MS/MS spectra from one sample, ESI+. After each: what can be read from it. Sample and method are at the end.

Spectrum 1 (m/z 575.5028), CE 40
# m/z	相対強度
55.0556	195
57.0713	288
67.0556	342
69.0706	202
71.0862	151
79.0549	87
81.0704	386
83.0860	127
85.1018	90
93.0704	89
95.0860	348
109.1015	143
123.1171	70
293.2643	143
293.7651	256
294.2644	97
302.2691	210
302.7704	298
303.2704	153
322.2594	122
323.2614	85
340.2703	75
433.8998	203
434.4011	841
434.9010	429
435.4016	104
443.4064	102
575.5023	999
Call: Ion formula C37H67O4+; adduct and structure open. A better scan would help confirm this. The spectrum may be mixed. Retention 10.0 min.

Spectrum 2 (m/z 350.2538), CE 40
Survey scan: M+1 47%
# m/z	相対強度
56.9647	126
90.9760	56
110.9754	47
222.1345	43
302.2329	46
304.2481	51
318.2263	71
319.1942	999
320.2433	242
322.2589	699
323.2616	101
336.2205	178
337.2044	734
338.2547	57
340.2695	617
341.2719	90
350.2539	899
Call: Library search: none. No formula scored well. Precursor loses CO to 322.2589, CH2O to 320.2433. Retention 10.0 min.

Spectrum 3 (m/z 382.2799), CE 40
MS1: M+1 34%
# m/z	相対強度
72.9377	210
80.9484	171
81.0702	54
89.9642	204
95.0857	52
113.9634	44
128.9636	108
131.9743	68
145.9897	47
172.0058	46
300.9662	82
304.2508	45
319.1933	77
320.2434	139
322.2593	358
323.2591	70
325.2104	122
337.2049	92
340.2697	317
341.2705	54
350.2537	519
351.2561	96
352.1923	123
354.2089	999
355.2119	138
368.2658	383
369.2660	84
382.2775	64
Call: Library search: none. No formula scored well. Precursor loses CH4O to 350.2537, C2H2O to 340.2697, C2H4O2 to 322.2593. Low-mass fragments fit 95.0857 C7H11+, 81.0702 C6H9+. Retention 10.0 min.

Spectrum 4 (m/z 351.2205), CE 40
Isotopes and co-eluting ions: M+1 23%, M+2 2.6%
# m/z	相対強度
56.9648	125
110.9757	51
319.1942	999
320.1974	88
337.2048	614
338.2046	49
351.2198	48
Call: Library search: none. Tentative formulas, best first: C17H35O5S+ (69% of fragment height). The first would be C17H34O5S as [M+H]+. If C17H35O5S+: main product ions: 337.2048 C16H33O5S+, 319.1942 C16H31O4S+, 110.9757 CH3O4S+. Precursor loses CH4O to 319.1942. Retention 10.0 min.

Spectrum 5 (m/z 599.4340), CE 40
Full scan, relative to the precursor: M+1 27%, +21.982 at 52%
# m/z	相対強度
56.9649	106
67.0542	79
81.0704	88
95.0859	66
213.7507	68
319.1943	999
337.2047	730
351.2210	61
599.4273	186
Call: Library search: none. Tentative formulas, best first: C34H63O6S+ (79% of fragment height). Low-mass fragments fit 95.0859 C7H11+, 81.0704 C6H9+, 67.0542 C5H7+. Retention 10.0 min.

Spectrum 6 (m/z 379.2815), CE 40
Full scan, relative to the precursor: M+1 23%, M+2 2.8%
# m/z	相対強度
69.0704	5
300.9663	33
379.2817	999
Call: Ion formula C21H40NaO4+; adduct and structure open. This ion alone may not settle the call. Retention 10.1 min.

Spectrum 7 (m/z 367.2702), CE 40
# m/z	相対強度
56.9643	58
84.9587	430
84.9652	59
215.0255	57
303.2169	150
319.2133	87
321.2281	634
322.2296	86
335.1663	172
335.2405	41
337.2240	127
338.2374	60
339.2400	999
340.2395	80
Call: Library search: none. No formula scored well. Precursor loses C2H4 to 339.2400, C2H6O to 321.2281. The spectrum may be mixed. Retention 10.1 min.

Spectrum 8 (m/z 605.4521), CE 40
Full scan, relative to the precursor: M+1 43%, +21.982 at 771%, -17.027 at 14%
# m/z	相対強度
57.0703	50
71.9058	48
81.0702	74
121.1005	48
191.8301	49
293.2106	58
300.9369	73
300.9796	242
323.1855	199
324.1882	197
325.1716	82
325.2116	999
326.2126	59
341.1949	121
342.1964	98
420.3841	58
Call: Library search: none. No formula scored well. Low-mass fragments fit 81.0702 C6H9+, 57.0703 C4H9+. Retention 10.0 min.

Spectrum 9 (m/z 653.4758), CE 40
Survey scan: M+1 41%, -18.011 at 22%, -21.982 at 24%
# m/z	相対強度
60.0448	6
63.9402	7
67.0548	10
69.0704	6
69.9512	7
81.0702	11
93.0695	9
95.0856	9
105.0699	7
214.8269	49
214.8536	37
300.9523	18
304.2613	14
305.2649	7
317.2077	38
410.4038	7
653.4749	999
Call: Tentative composition C39H66NaO6+. This ion alone may not settle the call. Retention 10.0 min.

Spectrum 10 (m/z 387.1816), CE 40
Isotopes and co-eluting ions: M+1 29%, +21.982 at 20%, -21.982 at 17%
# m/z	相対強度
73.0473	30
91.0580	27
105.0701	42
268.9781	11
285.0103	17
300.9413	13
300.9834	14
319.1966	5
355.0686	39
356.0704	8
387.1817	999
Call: Reads as siloxane background ion. Retention 10.0 min.

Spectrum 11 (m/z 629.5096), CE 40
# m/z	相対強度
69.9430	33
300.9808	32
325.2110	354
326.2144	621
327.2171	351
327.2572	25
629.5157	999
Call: Reads as inorganic or metal-containing ion. A better scan would help confirm this. The spectrum may be mixed. Retention 10.1 min.

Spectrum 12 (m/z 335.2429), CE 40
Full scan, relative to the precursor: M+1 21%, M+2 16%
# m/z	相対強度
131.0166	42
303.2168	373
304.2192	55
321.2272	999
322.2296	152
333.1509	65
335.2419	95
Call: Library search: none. Tentative formulas, best first: C17H35O6+ (39% of fragment height). The first would be C17H34O6 as [M+H]+. If C17H35O6+: assigned ions: 321.2272 C16H33O6+, 303.2168 C16H31O5+. Precursor loses CH4O to 303.2168. Retention 10.0 min.

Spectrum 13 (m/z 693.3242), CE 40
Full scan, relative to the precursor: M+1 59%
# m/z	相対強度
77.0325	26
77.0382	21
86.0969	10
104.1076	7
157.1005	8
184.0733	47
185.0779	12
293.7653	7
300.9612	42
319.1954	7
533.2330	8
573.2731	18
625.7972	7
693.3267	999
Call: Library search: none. No formula scored well. Low-mass fragments fit 104.1076 C5H14NO+, 86.0969 C5H12N+, 77.0382 C6H5+. Retention 10.0 min.

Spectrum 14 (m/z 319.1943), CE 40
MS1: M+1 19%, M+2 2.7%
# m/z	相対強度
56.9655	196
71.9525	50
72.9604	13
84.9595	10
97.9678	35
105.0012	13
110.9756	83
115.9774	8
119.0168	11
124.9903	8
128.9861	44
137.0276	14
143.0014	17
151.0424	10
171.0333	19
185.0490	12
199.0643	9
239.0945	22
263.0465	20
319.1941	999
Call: Probably not a sample metabolite as such: calcium adduct ion, CaC18H31O2+. Retention 10.0 min.

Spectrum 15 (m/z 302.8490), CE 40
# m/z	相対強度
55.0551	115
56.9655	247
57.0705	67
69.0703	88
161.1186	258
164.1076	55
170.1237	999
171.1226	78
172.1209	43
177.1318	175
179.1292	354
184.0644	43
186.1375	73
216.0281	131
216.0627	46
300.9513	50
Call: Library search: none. No formula scored well. Low-mass fragments fit 69.0703 C5H9+, 57.0705 C4H9+, 55.0551 C4H7+. Retention 9.9 min.

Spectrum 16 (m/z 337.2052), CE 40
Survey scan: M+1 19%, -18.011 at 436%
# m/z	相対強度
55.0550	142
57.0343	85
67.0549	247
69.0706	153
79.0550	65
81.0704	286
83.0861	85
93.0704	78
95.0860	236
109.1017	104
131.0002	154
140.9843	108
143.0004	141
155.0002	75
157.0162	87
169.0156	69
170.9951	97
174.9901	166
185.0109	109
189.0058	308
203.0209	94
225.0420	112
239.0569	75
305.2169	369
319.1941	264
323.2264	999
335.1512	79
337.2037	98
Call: Probably not a sample metabolite as such: calcium adduct ion, CaC15H36NO2Cl+. Retention 10.0 min.

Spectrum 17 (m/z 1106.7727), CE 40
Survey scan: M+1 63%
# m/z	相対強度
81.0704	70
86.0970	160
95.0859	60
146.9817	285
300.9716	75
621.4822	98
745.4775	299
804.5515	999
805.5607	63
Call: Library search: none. No formula scored well. Low-mass fragments fit 95.0859 C7H11+, 86.0970 C5H12N+, 81.0704 C6H9+. Retention 10.1 min.

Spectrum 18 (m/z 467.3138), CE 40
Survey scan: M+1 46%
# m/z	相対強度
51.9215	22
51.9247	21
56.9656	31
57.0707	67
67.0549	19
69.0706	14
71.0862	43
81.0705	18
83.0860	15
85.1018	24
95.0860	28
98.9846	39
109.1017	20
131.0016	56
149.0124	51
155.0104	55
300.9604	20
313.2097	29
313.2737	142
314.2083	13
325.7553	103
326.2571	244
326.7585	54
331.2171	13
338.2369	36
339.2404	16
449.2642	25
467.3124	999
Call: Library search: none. No formula scored well. Low-mass fragments fit 109.1017 C8H13+, 95.0860 C7H11+, 85.1018 C6H13+, 83.0860 C6H11+, 81.0705 C6H9+, 71.0862 C5H11+, 69.0706 C5H9+, 67.0549 C5H7+, 57.0707 C4H9+. Retention 9.9 min.

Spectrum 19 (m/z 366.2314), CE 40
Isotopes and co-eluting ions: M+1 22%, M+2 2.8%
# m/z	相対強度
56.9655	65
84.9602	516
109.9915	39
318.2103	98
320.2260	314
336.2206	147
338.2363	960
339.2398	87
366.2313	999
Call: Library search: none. No formula scored well. Precursor loses CO to 338.2363, CH2O to 336.2206, CH2O2 to 320.2260. Retention 10.0 min.

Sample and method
Source: Triticum aestivum
MS platform: Thermo Q Exactive HF-X Orbitrap
Run details: strain: Zhengmai 7698; extract: 80% methanol; material: grain; method: positive polarity, C18; chromatography: Reversed phase; Thermo Hypersil GOLD C18 (100 x 2.1mm, 1.9um); sample source: wheat grains
Project: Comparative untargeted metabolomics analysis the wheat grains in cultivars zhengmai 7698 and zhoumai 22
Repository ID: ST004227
